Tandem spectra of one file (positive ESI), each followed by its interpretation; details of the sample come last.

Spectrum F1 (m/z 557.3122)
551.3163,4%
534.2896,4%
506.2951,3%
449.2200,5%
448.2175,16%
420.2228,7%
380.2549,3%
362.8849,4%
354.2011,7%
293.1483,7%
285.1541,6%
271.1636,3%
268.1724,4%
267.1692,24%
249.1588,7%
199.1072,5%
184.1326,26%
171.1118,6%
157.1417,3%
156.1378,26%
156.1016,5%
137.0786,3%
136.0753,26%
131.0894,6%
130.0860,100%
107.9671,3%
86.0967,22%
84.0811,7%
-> Small ions: 86.0967 C5H12N+, 84.0811 C5H10N+. It comes off at 12.9 min.

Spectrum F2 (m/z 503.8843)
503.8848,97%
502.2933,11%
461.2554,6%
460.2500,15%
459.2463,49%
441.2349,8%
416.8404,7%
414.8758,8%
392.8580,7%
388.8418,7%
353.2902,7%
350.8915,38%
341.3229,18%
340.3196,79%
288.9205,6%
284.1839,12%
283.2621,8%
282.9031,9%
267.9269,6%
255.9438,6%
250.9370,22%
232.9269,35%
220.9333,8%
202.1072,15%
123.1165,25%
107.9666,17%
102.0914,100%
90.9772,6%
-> Small ions: 123.1165 C9H15+. It comes off at 13.0 min.

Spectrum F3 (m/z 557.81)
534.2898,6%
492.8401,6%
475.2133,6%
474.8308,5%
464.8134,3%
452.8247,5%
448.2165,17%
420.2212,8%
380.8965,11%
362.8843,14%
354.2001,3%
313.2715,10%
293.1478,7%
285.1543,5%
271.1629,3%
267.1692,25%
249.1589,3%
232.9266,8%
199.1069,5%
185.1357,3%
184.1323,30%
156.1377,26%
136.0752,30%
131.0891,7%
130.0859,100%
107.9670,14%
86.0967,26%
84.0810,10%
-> Small ions: 86.0967 C5H12N+, 84.0810 C5H10N+. It comes off at 13.0 min.

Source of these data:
Organism or sample type: Nostoc punctiforme
MS platform: Q Exactive
Preparation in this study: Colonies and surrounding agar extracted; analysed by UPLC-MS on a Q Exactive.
Strain: ATCC 29133 (PCC 73102)
Genotype: wild type
Extract: colony and surrounding agar
Project: Nostoc punctiforme ATCC 29133
Repository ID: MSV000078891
